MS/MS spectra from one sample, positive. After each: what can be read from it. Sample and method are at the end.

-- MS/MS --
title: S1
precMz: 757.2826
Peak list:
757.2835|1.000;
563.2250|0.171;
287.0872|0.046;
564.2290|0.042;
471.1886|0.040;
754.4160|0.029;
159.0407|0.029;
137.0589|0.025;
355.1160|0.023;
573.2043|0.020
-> Candidate ion formulas, none certain: C35H50O16P+ 0.12. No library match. RT 5.4 min.

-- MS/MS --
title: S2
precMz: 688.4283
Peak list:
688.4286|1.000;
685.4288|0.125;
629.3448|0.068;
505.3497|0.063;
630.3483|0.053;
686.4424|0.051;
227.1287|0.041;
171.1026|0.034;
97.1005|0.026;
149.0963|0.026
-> By mass alone: 97.1005 C7H13+. Formula: undetermined. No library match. RT 7.6 min.

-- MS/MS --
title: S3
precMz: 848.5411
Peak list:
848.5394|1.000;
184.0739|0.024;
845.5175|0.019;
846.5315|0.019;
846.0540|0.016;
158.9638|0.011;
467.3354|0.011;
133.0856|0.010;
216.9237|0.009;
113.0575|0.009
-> Best ion formula, uncertain: C45H80NNaO10P+. RT 8.7 min.

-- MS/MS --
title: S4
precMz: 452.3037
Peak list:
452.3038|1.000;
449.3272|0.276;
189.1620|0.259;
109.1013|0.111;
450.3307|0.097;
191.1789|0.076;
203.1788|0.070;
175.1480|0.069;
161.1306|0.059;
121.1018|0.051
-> By mass alone: 121.1018 C9H13+, 109.1013 C8H13+. Formula: undetermined. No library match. RT 9.1 min.

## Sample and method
Source: Homo sapiens
Acquired on: maXis
Study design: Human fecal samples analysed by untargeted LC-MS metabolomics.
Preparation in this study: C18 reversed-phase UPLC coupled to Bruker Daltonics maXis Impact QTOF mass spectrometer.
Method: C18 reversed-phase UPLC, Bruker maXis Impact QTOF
Material: feces
Data set: ONR - Human- QTOF
Repository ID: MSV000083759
